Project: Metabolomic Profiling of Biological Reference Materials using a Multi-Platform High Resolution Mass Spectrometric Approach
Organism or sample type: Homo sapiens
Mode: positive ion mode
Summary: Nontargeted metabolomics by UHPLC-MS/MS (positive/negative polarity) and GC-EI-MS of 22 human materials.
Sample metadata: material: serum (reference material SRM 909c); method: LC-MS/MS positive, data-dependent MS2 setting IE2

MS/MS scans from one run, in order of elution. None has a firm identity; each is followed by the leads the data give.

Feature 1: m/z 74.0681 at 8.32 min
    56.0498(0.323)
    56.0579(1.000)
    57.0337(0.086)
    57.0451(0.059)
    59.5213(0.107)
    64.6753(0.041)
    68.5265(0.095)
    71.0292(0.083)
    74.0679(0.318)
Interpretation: Composition C4H9O+; not identified further. What was isolated is the M+1 isotope of that ion.

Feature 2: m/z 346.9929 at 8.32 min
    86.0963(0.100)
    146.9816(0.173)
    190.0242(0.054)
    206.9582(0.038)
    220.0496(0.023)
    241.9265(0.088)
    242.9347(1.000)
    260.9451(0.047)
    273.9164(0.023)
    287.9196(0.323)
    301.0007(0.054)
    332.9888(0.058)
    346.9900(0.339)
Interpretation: Reads as inorganic or metal-containing ion.

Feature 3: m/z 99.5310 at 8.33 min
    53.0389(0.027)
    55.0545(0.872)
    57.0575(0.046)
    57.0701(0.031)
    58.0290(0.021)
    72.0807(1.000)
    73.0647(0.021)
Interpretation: Formula: undetermined. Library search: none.

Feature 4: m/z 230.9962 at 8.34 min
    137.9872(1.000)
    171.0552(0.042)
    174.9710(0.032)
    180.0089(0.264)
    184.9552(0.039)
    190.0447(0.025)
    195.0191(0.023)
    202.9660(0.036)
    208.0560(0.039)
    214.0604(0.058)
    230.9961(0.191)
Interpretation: Tentative formulas, best first: C10H9Cl2O2+, score 0.43. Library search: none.

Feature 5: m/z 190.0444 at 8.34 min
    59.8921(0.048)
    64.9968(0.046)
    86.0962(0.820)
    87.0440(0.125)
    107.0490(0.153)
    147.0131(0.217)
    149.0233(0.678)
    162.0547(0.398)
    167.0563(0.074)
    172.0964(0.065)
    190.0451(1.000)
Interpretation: Small ions: 167.0563 C6H7N4O2+. Formula: undetermined. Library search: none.

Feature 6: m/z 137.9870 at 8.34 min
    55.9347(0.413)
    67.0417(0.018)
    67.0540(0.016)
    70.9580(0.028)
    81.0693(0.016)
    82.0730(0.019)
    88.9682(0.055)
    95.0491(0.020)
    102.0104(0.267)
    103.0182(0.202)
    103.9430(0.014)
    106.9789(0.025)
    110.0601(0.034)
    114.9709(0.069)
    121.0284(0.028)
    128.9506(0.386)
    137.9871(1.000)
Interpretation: Reads as iron adduct ion (FeC4H6N2+).

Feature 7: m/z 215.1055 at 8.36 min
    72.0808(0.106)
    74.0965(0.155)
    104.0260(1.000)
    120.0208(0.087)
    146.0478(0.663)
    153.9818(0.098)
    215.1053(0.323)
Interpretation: Small ions: 74.0965 C4H12N+, 72.0808 C4H10N+. Formula: undetermined. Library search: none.

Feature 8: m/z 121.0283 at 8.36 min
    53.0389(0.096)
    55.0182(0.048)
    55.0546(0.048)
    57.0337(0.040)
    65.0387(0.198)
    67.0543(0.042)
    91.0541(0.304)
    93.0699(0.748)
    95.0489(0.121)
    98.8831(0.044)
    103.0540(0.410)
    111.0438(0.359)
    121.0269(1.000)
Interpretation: Composition C7H5O2+; not identified further.

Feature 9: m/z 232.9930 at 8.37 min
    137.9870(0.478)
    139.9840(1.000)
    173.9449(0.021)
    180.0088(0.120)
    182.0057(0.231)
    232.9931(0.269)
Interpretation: Reads as inorganic or metal-containing ion.

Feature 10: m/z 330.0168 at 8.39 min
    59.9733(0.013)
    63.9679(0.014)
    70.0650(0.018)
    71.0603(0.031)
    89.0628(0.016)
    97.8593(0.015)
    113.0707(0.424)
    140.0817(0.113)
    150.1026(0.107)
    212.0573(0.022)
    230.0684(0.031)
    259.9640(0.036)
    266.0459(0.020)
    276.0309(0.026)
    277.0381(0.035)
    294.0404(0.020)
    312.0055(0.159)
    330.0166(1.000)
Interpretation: Precursor loses H2O to 312.0055. Small ions: 113.0707 C5H9N2O+, 71.0603 C3H7N2+. Formula: undetermined. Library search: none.

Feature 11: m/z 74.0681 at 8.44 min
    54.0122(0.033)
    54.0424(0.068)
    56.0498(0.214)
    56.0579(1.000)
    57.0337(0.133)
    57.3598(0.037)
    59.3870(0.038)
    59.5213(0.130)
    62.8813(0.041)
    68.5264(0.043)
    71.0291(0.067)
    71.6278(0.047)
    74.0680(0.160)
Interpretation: Composition C4H9O+; not identified further. What was isolated is the M+1 isotope of that ion.

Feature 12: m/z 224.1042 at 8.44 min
    69.0335(0.044) "C4H5O+"
    85.0649(0.048) "C5H9O+"
    86.0599(1.000) "C4H8NO+"
    87.0439(0.694) "C4H7O2+"
    104.0705(0.581) "C4H10NO2+"
    121.0414(0.044) "C6H10K+"
    156.9973(0.064)
    170.1176(0.070) "C9H16NO2+"
    170.9429(0.042)
    183.0161(0.044)
    183.0991(0.038)
    188.1283(0.211)
    199.0442(0.076)
    201.0596(0.057)
    206.0936(0.130) "C10H17KNO+"
    224.1048(0.471) "precursor"
Interpretation: Best ion formula, uncertain: C10H19KNO2+. This ion alone may not settle the call.

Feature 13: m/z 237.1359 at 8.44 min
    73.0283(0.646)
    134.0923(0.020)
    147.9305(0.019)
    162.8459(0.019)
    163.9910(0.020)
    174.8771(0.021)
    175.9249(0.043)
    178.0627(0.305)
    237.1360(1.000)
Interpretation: Precursor loses C3H9N to 178.0627. Small ions: 73.0283 C3H5O2+. Formula: undetermined. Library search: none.

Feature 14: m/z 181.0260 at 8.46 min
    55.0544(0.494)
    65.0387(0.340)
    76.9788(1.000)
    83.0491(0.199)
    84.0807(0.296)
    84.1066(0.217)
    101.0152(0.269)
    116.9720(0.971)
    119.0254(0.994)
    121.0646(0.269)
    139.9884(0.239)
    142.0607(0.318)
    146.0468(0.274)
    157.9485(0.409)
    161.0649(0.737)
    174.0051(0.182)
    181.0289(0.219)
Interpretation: Precursor loses H3PO4 to 83.0491. Small ions: 83.0491 C5H7O+, 55.0544 C4H7+. Formula: undetermined. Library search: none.

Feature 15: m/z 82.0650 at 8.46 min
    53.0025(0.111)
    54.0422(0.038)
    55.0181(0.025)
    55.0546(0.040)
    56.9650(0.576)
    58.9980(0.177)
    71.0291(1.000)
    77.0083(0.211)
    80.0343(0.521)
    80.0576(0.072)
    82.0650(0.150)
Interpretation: Composition C5H8N+; not identified further. This ion alone may not settle the call. Much of the strong signal is not assigned to this ion.

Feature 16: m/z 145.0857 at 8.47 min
    53.0389(0.075) "C4H5+"
    55.0181(0.082) "C3H3O+"
    57.0337(0.109) "C3H5O+"
    60.0447(0.026)
    61.0286(0.203) "C2H5O2+"
    62.9291(0.061)
    69.0336(0.261) "C4H5O+"
    71.0491(0.265) "C4H7O+"
    81.0334(0.169) "C5H5O+"
    83.0127(0.035)
    84.9593(0.022)
    85.0283(0.795) "C4H5O2+"
    85.0646(0.292) "C5H9O+"
    97.0080(0.032)
    97.0284(0.191) "C5H5O2+"
    99.0439(1.000) "C5H7O2+"
    101.0234(0.026)
    109.0283(0.033)
    115.0391(0.022)
    121.9659(0.330)
    122.0191(0.583)
    127.0388(0.284)
    145.0857(0.025) "precursor"
Interpretation: Ion C7H13O3+, likely [M+H]+ of C7H12O3; structure open.
Candidates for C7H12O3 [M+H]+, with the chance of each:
- Ethyl levulinate, CCOC(=O)CCC(C)=O, p=37%
- 6-ethoxyoxan-2-one, CCOC1CCCC(=O)O1, p=4%
- none of these, p=59%

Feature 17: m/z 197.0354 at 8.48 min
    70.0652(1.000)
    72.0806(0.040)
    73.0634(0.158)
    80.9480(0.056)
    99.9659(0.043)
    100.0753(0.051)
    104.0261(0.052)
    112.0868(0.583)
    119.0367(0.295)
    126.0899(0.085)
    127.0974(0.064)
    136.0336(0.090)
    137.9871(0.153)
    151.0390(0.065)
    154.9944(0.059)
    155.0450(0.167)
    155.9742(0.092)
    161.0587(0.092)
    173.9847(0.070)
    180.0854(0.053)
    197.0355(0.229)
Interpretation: Formula: undetermined. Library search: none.

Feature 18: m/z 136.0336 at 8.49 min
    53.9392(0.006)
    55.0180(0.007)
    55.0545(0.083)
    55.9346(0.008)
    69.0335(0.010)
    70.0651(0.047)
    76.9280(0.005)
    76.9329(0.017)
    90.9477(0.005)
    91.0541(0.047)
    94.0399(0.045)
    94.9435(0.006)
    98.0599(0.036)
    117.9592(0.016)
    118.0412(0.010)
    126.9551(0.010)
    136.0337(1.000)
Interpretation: Small ions: 91.0541 C7H7+. Commonly read as 91.0541 (benzyl or tropylium), though other structures fit. Formula: undetermined. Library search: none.

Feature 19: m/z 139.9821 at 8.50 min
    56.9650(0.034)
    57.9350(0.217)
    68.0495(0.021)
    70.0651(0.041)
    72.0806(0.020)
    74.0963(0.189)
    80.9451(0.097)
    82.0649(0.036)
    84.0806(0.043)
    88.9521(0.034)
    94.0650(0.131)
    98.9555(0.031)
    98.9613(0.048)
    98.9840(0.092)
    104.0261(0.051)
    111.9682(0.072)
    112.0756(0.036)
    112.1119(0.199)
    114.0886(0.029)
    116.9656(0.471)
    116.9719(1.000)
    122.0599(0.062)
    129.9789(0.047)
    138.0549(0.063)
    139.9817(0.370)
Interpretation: Reads as inorganic or metal-containing ion.
